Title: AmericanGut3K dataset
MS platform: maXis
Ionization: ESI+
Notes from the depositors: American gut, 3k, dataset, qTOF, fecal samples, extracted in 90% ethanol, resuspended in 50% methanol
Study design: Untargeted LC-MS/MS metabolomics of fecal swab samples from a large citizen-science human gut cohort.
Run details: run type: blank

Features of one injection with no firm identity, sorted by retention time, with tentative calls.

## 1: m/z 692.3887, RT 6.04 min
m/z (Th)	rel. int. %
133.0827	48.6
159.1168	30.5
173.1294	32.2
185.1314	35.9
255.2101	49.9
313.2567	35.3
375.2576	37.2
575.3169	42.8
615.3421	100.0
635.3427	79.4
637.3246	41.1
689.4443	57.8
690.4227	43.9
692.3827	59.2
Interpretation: Best ion formula, uncertain: C33H58NO14+. A better scan would help confirm this.

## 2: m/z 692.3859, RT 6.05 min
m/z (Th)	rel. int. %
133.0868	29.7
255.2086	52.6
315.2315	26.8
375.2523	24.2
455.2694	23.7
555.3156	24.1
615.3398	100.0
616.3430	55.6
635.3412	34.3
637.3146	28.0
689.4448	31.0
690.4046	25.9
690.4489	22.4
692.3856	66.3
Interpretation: Best ion formula, uncertain: C33H58NO14+. A better scan would help confirm this. Estimated probability 0.81.
Fragment ions: 255.2086 C19H27+; 315.2315 C21H31O2+; 375.2523 C23H35O4+; 555.3156 C29H47O10+; 615.3398 C31H51O12+; 616.3430 C31H52O12+•; 692.3856 precursor

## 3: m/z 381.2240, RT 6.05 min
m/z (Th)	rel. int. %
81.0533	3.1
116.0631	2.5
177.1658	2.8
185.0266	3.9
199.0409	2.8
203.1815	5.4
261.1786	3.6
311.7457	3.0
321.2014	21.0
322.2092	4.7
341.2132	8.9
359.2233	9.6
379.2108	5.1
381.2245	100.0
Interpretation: Best ion formula, uncertain: C19H34NaO6+.

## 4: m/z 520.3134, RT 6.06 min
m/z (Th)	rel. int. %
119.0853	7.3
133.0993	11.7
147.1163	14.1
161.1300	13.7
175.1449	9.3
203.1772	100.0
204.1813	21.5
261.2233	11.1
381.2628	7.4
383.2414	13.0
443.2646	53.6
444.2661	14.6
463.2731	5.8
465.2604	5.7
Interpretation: Composition C25H46NO10+; not identified further. A better scan would help confirm this. Some main peaks are unassigned, so the spectrum may be mixed.

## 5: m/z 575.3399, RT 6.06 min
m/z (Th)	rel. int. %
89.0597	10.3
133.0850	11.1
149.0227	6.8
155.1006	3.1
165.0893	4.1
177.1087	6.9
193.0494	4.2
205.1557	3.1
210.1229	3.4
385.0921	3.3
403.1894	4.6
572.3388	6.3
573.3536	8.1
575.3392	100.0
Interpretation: Best ion formula, uncertain: C29H51O11+. A better scan would help confirm this.

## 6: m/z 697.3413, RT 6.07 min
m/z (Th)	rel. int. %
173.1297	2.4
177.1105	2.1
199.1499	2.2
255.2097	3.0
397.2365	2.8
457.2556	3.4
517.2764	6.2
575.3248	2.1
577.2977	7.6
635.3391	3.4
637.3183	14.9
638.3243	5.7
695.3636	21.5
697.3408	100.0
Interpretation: Best ion formula, uncertain: C33H54NaO14+. A better scan would help confirm this. Estimated probability 0.81.
Fragment ions: 255.2097 C19H27+; 397.2365 C23H34NaO4+; 457.2556 C25H38NaO6+; 517.2764 C27H42NaO8+; 575.3248 C25H51O14+; 635.3391 C32H52NaO11+; 637.3183 C31H50NaO12+; 697.3408 precursor

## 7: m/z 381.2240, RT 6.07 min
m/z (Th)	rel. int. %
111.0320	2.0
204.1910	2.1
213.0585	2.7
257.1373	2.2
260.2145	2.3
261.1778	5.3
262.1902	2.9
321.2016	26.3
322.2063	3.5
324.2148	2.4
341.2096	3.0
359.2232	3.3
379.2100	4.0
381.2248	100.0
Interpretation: Best ion formula, uncertain: C19H34NaO6+. Estimated probability 0.62.
Fragment ions: 257.1373 C13H21O5+; 321.2016 C17H30NaO4+; 381.2248 precursor

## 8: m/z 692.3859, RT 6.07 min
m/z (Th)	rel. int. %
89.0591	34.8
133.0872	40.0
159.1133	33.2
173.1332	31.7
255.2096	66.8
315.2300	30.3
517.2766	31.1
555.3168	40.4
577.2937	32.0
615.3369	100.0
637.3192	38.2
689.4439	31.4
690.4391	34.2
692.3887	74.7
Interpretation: Best ion formula, uncertain: C33H58NO14+. A better scan would help confirm this. Estimated probability 0.78.
Fragment ions: 89.0591 C4H9O2+; 173.1332 C13H17+; 255.2096 C19H27+; 315.2300 C21H31O2+; 555.3168 C29H47O10+; 615.3369 C31H51O12+; 692.3887 precursor

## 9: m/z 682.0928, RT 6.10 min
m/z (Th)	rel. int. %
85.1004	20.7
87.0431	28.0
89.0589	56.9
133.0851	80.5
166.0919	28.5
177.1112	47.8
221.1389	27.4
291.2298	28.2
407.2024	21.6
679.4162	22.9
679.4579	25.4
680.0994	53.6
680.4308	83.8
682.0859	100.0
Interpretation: Fragments with one fitting formula: 89.0589 C4H9O2+, 87.0431 C4H7O2+, 85.1004 C6H13+. Often a marker: 89.0589 (polyethylene glycol unit); isomers are possible.

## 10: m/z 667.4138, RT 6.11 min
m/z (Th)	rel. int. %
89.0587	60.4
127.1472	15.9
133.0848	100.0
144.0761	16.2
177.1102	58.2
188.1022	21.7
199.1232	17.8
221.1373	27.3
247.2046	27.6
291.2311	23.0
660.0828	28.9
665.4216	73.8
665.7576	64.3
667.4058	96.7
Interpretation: Fragments with one fitting formula: 144.0761 C5H10N3O2+, 127.1472 C9H19+, 89.0587 C4H9O2+. Often a marker: 89.0587 (polyethylene glycol unit); isomers are possible.

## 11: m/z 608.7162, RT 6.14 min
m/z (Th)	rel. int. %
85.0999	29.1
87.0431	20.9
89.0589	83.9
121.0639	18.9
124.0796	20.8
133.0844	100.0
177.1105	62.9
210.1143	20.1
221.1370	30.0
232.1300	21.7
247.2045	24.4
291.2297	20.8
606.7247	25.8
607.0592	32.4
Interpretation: Fragments with one fitting formula: 89.0589 C4H9O2+, 87.0431 C4H7O2+. Often a marker: 89.0589 (polyethylene glycol unit); isomers are possible.

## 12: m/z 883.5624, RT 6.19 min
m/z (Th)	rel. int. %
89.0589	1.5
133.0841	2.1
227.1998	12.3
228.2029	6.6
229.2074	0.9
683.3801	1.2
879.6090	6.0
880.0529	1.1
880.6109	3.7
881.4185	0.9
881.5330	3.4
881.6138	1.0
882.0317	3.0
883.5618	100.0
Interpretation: [M+Na]+ of C42H84O17; a weak lead is CCCCCCCCCCCC(=O)OCCOCCOCCOCCOCCOCCOCCOCCOCCOCCOCCOCCOCCOCCOCCO or something close to it.

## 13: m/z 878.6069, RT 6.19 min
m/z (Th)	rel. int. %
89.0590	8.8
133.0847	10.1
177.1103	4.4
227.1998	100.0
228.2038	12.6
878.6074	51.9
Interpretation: [M+NH4]+ of C42H84O17; probably CCCCCCCCCCCC(=O)OCCOCCOCCOCCOCCOCCOCCOCCOCCOCCOCCOCCOCCOCCOCCO or a near isomer. Class: Fatty Acyls. Estimated probability 0.76.
Ranked candidates for C42H84O17 [M+NH4]+: CCCCCCCCCCCC(=O)OCCOCCOCCOCCOCCOCCOCCOCCOCCOCCOCCOCCOCCOCCOCCO: 0.76; not listed: 0.24
Fragment ions: 89.0590 C4H9O2+; 133.0847 C6H13O3+; 227.1998 C14H27O2+; 878.6074 precursor

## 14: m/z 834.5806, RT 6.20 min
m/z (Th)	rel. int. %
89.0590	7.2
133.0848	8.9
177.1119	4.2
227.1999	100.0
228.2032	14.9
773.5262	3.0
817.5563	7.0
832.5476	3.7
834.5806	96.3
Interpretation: [M+NH4]+ of C40H80O16; probably CCCCCCCCCCCC(=O)OCCOCCOCCOCCOCCOCCOCCOCCOCCOCCOCCOCCOCCOCCO or a near isomer. Class: Fatty Acyls. Estimated probability 0.76.
Ranked candidates for C40H80O16 [M+NH4]+: CCCCCCCCCCCC(=O)OCCOCCOCCOCCOCCOCCOCCOCCOCCOCCOCCOCCOCCOCCO: 0.76; not listed: 0.24
Fragment ions: 89.0590 C4H9O2+; 133.0848 C6H13O3+; 227.1999 C14H27O2+; 834.5806 precursor

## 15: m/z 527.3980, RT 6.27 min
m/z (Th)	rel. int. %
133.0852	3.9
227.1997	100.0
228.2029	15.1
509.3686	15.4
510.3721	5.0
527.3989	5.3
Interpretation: Best ion formula, uncertain: C26H56NO9+. What was isolated is the M+1 isotope of that ion. Estimated probability 0.68.
